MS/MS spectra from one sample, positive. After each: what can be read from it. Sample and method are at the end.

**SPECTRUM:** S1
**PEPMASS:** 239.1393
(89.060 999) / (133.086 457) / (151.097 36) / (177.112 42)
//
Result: C12H19N2O3+; most likely C12H18N2O3 as [M+H]+. No structure assigned. (p = 0.86). RT 141 s.
Candidates for C12H18N2O3 [M+H]+, with the chance of each: Secobarbital, C=CCC1(C(C)CCC)C(O)=NC(=O)N=C1O, p=15% | not listed, p=85%

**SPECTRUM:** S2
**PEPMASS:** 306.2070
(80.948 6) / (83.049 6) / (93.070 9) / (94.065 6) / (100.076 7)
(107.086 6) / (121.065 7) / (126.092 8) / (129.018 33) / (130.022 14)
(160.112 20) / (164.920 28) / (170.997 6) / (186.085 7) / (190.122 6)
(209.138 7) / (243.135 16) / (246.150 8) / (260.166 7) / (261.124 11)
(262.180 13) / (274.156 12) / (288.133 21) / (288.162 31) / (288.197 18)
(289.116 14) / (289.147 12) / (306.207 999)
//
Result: Ion formula probably C18H28NO3+. RT 45 s.

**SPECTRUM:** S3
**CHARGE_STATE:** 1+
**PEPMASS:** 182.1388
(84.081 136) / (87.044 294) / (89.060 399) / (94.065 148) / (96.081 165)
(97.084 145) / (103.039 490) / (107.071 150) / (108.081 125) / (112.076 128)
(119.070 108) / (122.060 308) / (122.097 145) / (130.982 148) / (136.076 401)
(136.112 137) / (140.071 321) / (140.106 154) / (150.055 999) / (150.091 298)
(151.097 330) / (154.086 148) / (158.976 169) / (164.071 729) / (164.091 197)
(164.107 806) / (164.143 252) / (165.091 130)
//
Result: Losses from the precursor: CH5N to 151.097. Small ions: 151.097 C6H15O4+, 107.071 C4H11O3+. RT 66 s.

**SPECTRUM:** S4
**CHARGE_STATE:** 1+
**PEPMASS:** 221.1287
(90.977 16) / (93.070 13) = C7H9+ (C5H8N2O2 lost) / (95.049 11) = C6H7O+ (C6H10N2O lost) / (97.065 11) = C6H9O+ (C6H8N2O lost) / (105.070 27) = C8H9+ (C4H8N2O2 lost)
(111.044 13) = C6H7O2+ (C6H10N2 lost) / (119.085 13) = C9H11+ (C3H6N2O2 lost) / (120.081 11) = C8H10N+ (C4H7NO2 lost) / (121.101 12) / (133.101 19) = C10H13+ (C2H4N2O2 lost)
(143.085 10) = C11H11+ (CH6N2O2 lost) / (147.081 12) = C10H11O+ (C2H6N2O lost) / (147.117 12) = C11H15+ (CH2N2O2 lost) / (157.101 10) / (161.059 10) = C10H9O2+ (C2H8N2 lost)
(161.096 36) = C11H13O+ (CH4N2O lost) / (162.091 12) = C10H12NO+ (C2H5NO lost) / (175.074 10) / (175.088 25) / (175.111 24)
(176.107 19) = C11H14NO+ (CH3NO lost) / (177.103 28) = C10H13N2O+ (C2H4O lost) / (179.106 11) = C11H15O2+ (CH2N2 lost) / (193.098 21) = C10H13N2O2+ (C2H4 lost) / (203.082 12)
(203.119 87) = C12H15N2O+ (H2O lost) / (204.102 19) = C12H14NO2+ (NH3 lost) / (221.129 999) = C12H17N2O2+ (precursor)
//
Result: Ion formula probably C12H17N2O2+. (p = 0.84). RT 114 s.

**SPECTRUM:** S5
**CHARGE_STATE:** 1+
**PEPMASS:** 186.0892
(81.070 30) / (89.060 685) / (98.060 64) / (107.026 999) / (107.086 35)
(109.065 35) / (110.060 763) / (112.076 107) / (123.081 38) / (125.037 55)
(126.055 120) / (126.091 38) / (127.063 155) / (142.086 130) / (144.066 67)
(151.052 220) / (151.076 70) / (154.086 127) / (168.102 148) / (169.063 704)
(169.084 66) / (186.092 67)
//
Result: Losses from the precursor: NH3 to 169.063, H2O + NH3 to 151.052. Small ions: 144.066 C6H10NO3+, 142.086 C7H12NO2+, 126.055 C6H8NO2+, 112.076 C6H10NO+, 110.060 C6H8NO+, 98.060 C5H8NO+, 89.060 C4H9O2+. Possible markers: 89.060 (polyethylene glycol unit). RT 171 s.

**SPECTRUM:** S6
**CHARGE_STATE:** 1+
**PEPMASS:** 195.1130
(89.060 378) / (93.070 33) = C7H9+ (C3H6N2O2 lost) / (95.049 31) = C6H7O+ (C4H8N2O lost) / (96.044 58) = C5H6NO+ (C5H9NO lost) / (98.060 80) = C5H8NO+ (C5H7NO lost)
(107.070 22) / (107.086 42) = C8H11+ (C2H4N2O2 lost) / (110.060 24) = C6H8NO+ (C4H7NO lost) / (113.060 31) = C6H9O2+ (C4H6N2 lost) / (131.071 31)
(131.086 24) / (133.086 111) / (135.081 40) = C9H11O+ (CH4N2O lost) / (136.076 63) = C8H10NO+ (C2H5NO lost) / (138.066 134)
(138.091 24) = C8H12NO+ (C2H3NO lost) / (149.097 52) / (150.091 47) = C9H12NO+ (CH3NO lost) / (153.103 26) = C8H13N2O+ (C2H2O lost) / (163.039 33)
(167.081 50) = C8H11N2O2+ (C2H4 lost) / (167.118 35) = C9H15N2O+ (CO lost) / (177.090 24) / (177.102 62) = C10H13N2O+ (H2O lost) / (177.112 43)
(178.086 38) = C10H12NO2+ (NH3 lost) / (178.122 24) / (195.113 999) = C10H15N2O2+ (precursor)
//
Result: [M+H]+ of C10H14N2O2; a weak lead is O=C1C2CCCN2C(=O)C2CCCN12 or something close to it. A better scan would help confirm this. (p = 0.57). RT 131 s.
Candidates for C10H14N2O2 [M+H]+, with the chance of each: O=C1C2CCCN2C(=O)C2CCCN12, p=57% | 1,7-diazacyclododeca-4,10-diene-2,8-dione, O=C1CC=CCNC(=O)CC=CCN1, p=9% | not listed, p=34%

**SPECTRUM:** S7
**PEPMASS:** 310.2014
(81.070 12) = C6H9+ / (94.065 12) = C6H8N+ / (95.049 14) = C6H7O+ / (97.029 17) = C5H5O2+ / (107.086 12) = C8H11+
(109.065 13) = C7H9O+ / (110.060 11) = C6H8NO+ / (113.060 11) = C6H9O2+ (C11H19NO2 lost) / (124.076 13) = C7H10NO+ (C10H18O3 lost) / (124.112 192) = C8H14N+ (C9H14O4 lost)
(184.133 34) = C10H18NO2+ (C7H10O2 lost) / (246.113 12) / (248.128 14) = C14H18NO3+ (C3H10O lost) / (257.117 11) / (265.121 16)
(265.155 12) / (266.212 29) = C16H28NO2+ (CO2 lost) / (274.148 11) / (274.181 30) = C17H24NO2+ (2 H2O lost) / (275.134 13)
(282.218 18) / (292.118 12) / (292.137 17) / (292.160 18) / (292.188 41)
(293.114 31) / (293.149 83) / (310.202 999) = C17H28NO4+ (precursor)
//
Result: Ion formula probably C17H28NO4+. (p = 0.79). RT 173 s.

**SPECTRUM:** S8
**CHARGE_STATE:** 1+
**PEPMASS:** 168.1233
(89.060 999) = C4H9O2+ (piece *CCOCCO) / (107.070 55) = C4H11O3+ (piece *OCCOCCO) / (133.086 122) = C6H13O3+ (H2O + NH3 lost) / (136.076 31) / (150.092 33)
(151.097 558) = C6H15O4+ (NH3 lost) / (168.124 33) = C6H18NO4+ (precursor)
//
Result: [M+NH4]+ of C6H14O4, probably Triethylene glycol, OCCOCCOCCO. Class: Organooxygen compounds. (p = 0.81). RT 44 s.
Candidates for C6H14O4 [M+NH4]+, with the chance of each: Triethylene glycol, OCCOCCOCCO, p=81% | not listed, p=19%

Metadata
Source given for the study: environmental samples
Mass spectrometer: Q Exactive
Study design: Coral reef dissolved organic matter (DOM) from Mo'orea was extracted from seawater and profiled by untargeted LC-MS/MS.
Setting: coral reef, Mo'orea
Material: seawater DOM (PPL extract)
Method: Q Exactive LC-MS/MS, PPL extract
Dataset: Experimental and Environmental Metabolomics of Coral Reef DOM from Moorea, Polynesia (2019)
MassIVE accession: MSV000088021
